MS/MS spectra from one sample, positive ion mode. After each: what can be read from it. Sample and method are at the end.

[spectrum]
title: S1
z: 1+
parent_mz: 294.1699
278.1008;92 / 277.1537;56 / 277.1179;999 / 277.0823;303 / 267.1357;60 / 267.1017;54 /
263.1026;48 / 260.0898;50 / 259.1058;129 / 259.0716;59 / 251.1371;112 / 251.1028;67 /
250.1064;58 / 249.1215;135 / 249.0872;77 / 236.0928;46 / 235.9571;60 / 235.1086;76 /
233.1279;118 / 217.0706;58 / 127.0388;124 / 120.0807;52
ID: Likely metal adduct ion. Eluted at 1.5 min.

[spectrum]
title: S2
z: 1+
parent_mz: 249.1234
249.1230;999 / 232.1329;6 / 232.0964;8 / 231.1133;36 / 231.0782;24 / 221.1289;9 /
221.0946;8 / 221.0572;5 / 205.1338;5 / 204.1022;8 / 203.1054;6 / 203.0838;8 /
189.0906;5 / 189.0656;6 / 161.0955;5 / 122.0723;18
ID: Composition C13H17N2O3+; not identified further. A better scan would help confirm this. Eluted at 1.8 min.

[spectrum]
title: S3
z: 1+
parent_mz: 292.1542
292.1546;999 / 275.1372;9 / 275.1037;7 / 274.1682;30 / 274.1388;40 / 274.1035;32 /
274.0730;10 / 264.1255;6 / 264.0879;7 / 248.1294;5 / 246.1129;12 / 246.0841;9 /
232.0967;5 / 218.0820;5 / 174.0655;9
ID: Best ion formula, uncertain: C16H22NO4+. A better scan would help confirm this. Eluted at 1.9 min.

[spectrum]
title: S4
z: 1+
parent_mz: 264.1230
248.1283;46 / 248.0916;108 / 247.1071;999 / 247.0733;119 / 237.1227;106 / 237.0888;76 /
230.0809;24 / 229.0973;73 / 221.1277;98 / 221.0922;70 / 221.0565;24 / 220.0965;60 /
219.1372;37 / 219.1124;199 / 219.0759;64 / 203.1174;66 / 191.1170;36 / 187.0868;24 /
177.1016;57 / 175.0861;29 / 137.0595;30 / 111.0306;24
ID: Probably not a sample metabolite as such: calcium adduct ion, CaC8H22N3O4+. Eluted at 1.3 min.

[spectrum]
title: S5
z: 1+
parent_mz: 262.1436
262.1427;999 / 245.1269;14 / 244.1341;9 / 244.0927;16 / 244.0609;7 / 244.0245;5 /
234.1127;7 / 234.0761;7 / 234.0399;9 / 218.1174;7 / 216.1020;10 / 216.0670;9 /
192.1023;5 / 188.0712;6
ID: Composition C15H20NO3+; not identified further. A better scan would help confirm this. Eluted at 1.4 min.

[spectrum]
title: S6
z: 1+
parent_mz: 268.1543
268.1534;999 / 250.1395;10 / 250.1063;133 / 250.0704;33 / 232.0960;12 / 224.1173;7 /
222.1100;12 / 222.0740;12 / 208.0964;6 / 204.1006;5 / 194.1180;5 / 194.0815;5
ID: Composition C14H22NO4+; not identified further. A better scan would help confirm this. Eluted at 1.5 min.

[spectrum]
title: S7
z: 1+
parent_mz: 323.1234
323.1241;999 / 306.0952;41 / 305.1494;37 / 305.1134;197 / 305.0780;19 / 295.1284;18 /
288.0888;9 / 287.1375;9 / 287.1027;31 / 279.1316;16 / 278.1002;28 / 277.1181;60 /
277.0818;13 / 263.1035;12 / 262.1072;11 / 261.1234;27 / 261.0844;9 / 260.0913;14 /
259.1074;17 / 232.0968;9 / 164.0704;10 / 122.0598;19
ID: Composition C15H19N2O6+; not identified further. Eluted at 1.7 min.

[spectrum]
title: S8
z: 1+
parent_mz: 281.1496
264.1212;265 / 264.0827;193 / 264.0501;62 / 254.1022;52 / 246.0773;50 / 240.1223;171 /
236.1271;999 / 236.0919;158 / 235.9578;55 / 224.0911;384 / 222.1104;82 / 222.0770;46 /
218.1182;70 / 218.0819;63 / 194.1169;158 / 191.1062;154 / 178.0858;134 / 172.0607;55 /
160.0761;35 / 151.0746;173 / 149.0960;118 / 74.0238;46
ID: Best ion formula, uncertain: C14H21N2O4+. A better scan would help confirm this. Eluted at 1.5 min.
Peaks:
  74.0238 C2H4NO2+
  149.0960 C10H13O+
  151.0746 C9H11O2+
  172.0607 C7H10NO4+
  178.0858 C10H12NO2+
  191.1062 C12H15O2+ loss of C2H6N2O2
  194.1169 C11H16NO2+ loss of C3H5NO2
  224.0911 C11H14NO4+ loss of C3H7N
  236.1271 C13H18NO3+ loss of CH3NO
  240.1223 C12H18NO4+ loss of C2H3N
  264.1212 C14H18NO4+ loss of NH3

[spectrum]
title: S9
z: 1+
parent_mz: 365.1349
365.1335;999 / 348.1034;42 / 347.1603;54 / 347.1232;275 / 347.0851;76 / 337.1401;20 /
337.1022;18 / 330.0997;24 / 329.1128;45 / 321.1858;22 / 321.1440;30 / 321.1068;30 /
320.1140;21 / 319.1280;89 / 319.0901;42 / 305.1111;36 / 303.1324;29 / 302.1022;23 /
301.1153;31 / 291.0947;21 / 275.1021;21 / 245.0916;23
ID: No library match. Ranked ion formulas (unconfirmed): C17H21N2O7+ 0.68. Top candidate: [M+H]+ of C17H20N2O7. Under C17H21N2O7+: fragment formulas: 347.1232 C17H19N2O6+, 337.1022 C15H17N2O7+, 329.1128 C17H17N2O5+, 321.1440 C16H21N2O5+, 321.1068 C15H17N2O6+, 319.1280 C16H19N2O5+, 319.0901 C15H15N2O6+, 305.1111 C15H17N2O5+, 303.1324 C16H19N2O4+, 302.1022 C16H16NO5+, 275.1021 C14H15N2O4+, 245.0916 C13H13N2O3+. Losses from the precursor: H2O to 347.1232, 2 H2O to 329.1128, CO2 to 321.1440, CH2O2 to 319.1280. Eluted at 1.8 min.

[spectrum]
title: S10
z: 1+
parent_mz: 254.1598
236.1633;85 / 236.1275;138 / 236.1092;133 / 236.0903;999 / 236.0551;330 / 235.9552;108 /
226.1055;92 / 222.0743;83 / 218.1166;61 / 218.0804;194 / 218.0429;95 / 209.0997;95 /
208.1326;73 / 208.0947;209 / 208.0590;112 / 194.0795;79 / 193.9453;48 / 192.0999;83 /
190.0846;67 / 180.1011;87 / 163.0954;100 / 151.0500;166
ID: Composition C10H24NO6+; not identified further. A better scan would help confirm this. Eluted at 1.5 min.

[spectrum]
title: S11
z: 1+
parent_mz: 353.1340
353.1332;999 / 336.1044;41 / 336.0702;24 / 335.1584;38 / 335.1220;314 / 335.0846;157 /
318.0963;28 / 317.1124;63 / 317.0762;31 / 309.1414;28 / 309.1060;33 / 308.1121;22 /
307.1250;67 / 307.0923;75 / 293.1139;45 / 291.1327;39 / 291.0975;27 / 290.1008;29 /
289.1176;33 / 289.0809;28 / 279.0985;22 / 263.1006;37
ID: Best ion formula, uncertain: C16H21N2O7+. Eluted at 1.2 min.
Peaks:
  289.0809 C14H13N2O5+ loss of C2H8O2
  289.1176 C15H17N2O4+ loss of CH2O2 + H2O
  290.1008 C15H16NO5+ loss of CH5NO2
  291.0975 C14H15N2O5+ loss of C2H6O2
  291.1327 C15H19N2O4+ loss of CH2O3
  307.0923 C14H15N2O6+ loss of C2H6O
  308.1121 C15H18NO6+ loss of CH3NO
  309.1060 C14H17N2O6+ loss of C2H4O
  317.1124 C16H17N2O5+ loss of 2 H2O
  318.0963 C16H16NO6+ loss of H2O + NH3
  335.1220 C16H19N2O6+ loss of H2O
  353.1332 precursor

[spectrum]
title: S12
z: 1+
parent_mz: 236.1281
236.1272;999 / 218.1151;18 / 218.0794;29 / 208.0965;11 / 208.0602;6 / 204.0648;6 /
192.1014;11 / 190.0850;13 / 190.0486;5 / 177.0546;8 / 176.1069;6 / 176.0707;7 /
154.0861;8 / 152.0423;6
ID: Best ion formula, uncertain: C13H18NO3+. Eluted at 1.1 min.

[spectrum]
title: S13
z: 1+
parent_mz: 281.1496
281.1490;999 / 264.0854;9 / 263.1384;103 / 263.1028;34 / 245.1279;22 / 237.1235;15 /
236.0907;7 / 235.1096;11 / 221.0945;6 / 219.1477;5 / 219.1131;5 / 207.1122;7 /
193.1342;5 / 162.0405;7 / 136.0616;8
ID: Best ion formula, uncertain: C14H21N2O4+. Another ion of the same compound would help confirm this. Eluted at 1.9 min.
Peaks:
  207.1122 C11H15N2O2+ loss of C3H6O2
  219.1477 C13H19N2O+ loss of CH2O3
  236.0907 C12H14NO4+ loss of C2H7N
  245.1279 C14H17N2O2+ loss of 2 H2O
  263.1384 C14H19N2O3+ loss of H2O
  281.1490 precursor

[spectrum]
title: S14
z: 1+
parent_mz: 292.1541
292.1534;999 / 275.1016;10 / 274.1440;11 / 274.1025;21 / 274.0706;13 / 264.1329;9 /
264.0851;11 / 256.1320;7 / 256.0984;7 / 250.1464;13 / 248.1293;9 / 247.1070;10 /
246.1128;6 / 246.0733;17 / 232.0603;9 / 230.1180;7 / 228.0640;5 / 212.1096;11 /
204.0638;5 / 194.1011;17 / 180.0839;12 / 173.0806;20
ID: Best ion formula, uncertain: C16H22NO4+. Another ion of the same compound would help confirm this. Eluted at 1.2 min.

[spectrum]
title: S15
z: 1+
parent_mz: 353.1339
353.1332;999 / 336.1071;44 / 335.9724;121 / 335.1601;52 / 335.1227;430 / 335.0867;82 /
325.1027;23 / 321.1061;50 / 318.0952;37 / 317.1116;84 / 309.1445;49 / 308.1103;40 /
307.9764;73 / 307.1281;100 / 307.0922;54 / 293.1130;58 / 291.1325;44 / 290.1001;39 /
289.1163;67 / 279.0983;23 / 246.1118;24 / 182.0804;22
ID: Best ion formula, uncertain: C16H21N2O7+. This spectrum alone may not be enough to confirm it. Eluted at 1.8 min.
Peaks:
  182.0804 C9H12NO3+
  246.1118 C14H16NO3+
  289.1163 C15H17N2O4+ loss of CH2O2 + H2O
  291.1325 C15H19N2O4+ loss of CH2O3
  293.1130 C14H17N2O5+ loss of C2H4O2
  307.0922 C14H15N2O6+ loss of C2H6O
  307.1281 C15H19N2O5+ loss of CH2O2
  309.1445 C15H21N2O5+ loss of CO2
  317.1116 C16H17N2O5+ loss of 2 H2O
  318.0952 C16H16NO6+ loss of H2O + NH3
  321.1061 C15H17N2O6+ loss of CH4O
  325.1027 C14H17N2O7+ loss of C2H4
  335.1227 C16H19N2O6+ loss of H2O
  336.1071 C16H18NO7+ loss of NH3
  353.1332 precursor

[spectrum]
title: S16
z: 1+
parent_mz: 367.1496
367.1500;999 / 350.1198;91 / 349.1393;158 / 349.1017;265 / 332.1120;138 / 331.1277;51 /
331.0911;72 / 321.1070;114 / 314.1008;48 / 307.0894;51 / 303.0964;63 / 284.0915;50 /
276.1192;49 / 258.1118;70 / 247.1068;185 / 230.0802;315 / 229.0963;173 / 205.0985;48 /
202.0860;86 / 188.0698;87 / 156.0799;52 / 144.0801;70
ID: [M+H]+ of C17H22N2O7; best candidate, uncertain: Tryptophan 2-C-mannoside, NC(Cc1c(C2OC(CO)C(O)C(O)C2O)[nH]c2ccccc12)C(=O)O. Eluted at 1.2 min.
Chance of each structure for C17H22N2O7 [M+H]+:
  59% Tryptophan 2-C-mannoside, NC(Cc1c(C2OC(CO)C(O)C(O)C2O)[nH]c2ccccc12)C(=O)O
  10% O=C(O)C1Cc2c([nH]c3ccccc23)C(C(O)C(O)C(O)C(O)CO)N1
  6% 1-beta-D-Glucopyranosyl-L-tryptophan, NC(Cc1cn(C2OC(CO)C(O)C(O)C2O)c2ccccc12)C(=O)O
  25% none of these
Peaks:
  144.0801 C10H10N+
  156.0799 C11H10N+
  188.0698 C11H10NO2+
  202.0860 C12H12NO2+
  229.0963 C13H13N2O2+
  230.0802 C13H12NO3+
  247.1068 C13H15N2O3+
  258.1118 C15H16NO3+
  284.0915 C16H14NO4+ loss of CH9NO3
  303.0964 C15H15N2O5+ loss of C2H8O2
  314.1008 C17H16NO5+ loss of 2 H2O + NH3
  321.1070 C15H17N2O6+ loss of C2H6O
  331.1277 C17H19N2O5+ loss of 2 H2O
  332.1120 C17H18NO6+ loss of H2O + NH3
  349.1393 C17H21N2O6+ loss of H2O
  367.1500 precursor

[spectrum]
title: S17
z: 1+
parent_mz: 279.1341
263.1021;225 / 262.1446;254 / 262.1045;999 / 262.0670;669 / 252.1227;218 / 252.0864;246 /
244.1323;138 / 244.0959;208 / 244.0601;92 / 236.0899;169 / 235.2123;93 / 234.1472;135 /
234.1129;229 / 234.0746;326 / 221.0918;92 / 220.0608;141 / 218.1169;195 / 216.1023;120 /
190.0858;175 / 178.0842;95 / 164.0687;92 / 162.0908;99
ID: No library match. No confident formula. Losses from the precursor: HCN to 252.1227, H2O + NH3 to 244.0959, CH3NO to 234.1129, C2H7N to 234.0746. Eluted at 1.1 min.

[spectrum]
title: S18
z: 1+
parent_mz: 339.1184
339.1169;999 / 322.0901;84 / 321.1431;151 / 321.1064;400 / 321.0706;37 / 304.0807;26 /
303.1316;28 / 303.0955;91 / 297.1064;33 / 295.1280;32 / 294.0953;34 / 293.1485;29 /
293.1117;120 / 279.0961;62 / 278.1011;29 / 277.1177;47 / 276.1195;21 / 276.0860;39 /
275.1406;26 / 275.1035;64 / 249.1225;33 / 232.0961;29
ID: Likely formula C15H18N2O7 ([M+H]+, ion C15H19N2O7+). Eluted at 1.4 min.
Peaks:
  232.0961 C13H14NO3+
  249.1225 C13H17N2O3+ loss of C2H2O4
  276.0860 C14H14NO5+ loss of CH5NO2
  277.1177 C14H17N2O4+ loss of CH2O3
  278.1011 C14H16NO5+ loss of CH3NO2
  279.0961 C13H15N2O5+ loss of C2H4O2
  293.1117 C14H17N2O5+ loss of CH2O2
  294.0953 C14H16NO6+ loss of CH3NO
  295.1280 C14H19N2O5+ loss of CO2
  297.1064 C13H17N2O6+ loss of C2H2O
  303.0955 C15H15N2O5+ loss of 2 H2O
  304.0807 C15H14NO6+ loss of H2O + NH3
  321.1064 C15H17N2O6+ loss of H2O
  322.0901 C15H16NO7+ loss of NH3
  339.1169 precursor

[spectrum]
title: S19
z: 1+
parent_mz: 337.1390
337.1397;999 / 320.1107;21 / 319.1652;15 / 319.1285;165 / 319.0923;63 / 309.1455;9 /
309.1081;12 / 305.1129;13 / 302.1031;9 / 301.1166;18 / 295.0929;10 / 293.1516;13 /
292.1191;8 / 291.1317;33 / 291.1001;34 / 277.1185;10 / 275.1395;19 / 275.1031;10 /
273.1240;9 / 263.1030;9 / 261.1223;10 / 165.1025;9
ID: Best ion formula, uncertain: C16H21N2O6+. A better scan would help confirm this. Eluted at 1.7 min.
Peaks:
  165.1025 C9H13N2O+
  261.1223 C14H17N2O3+ loss of C2H4O3
  301.1166 C16H17N2O4+ loss of 2 H2O
  305.1129 C15H17N2O5+ loss of CH4O
  309.1081 C14H17N2O6+ loss of C2H4
  319.1285 C16H19N2O5+ loss of H2O
  320.1107 C16H18NO6+ loss of NH3
  337.1397 precursor

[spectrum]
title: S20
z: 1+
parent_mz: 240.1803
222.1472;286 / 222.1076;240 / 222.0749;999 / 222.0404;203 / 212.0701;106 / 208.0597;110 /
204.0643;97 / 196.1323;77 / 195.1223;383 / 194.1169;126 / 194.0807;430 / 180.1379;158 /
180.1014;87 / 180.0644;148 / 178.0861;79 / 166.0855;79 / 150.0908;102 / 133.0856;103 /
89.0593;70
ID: Composition C10H26NO5+; not identified further. A better scan would help confirm this. Eluted at 1.4 min.

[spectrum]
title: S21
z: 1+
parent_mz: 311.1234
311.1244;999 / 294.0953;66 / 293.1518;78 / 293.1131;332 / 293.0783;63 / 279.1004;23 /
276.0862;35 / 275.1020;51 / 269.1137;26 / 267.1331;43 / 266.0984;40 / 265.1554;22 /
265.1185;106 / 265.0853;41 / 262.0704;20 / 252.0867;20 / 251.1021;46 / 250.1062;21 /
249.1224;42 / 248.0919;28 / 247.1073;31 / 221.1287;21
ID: Likely formula C14H18N2O6 ([M+H]+, ion C14H19N2O6+). Eluted at 1.7 min.
Peaks:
  247.1073 C13H15N2O3+ loss of CH2O2 + H2O
  249.1224 C13H17N2O3+ loss of CH2O3
  250.1062 C13H16NO4+ loss of CH3NO2
  251.1021 C12H15N2O4+ loss of C2H4O2
  252.0867 C12H14NO5+ loss of C2H5NO
  262.0704 C13H12NO5+ loss of CH7NO
  267.1331 C13H19N2O4+ loss of CO2
  275.1020 C14H15N2O4+ loss of 2 H2O
  276.0862 C14H14NO5+ loss of H2O + NH3
  293.1131 C14H17N2O5+ loss of H2O
  294.0953 C14H16NO6+ loss of NH3
  311.1244 precursor

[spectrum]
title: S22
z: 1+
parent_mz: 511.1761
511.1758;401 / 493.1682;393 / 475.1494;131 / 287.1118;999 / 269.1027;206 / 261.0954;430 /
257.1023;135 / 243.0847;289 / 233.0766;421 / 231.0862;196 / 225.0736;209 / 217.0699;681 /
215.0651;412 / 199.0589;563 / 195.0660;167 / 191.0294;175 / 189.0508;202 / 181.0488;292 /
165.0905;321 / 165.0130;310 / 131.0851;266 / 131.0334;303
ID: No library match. No confident formula. Low-mass fragments fit 165.0905 C10H13O2+, 131.0851 C10H11+, 131.0334 C5H7O4+. Eluted at 1.2 min.

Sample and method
Source given for the study: environmental samples
Mass spectrometer: LTQ Orbitrap Elite
Material: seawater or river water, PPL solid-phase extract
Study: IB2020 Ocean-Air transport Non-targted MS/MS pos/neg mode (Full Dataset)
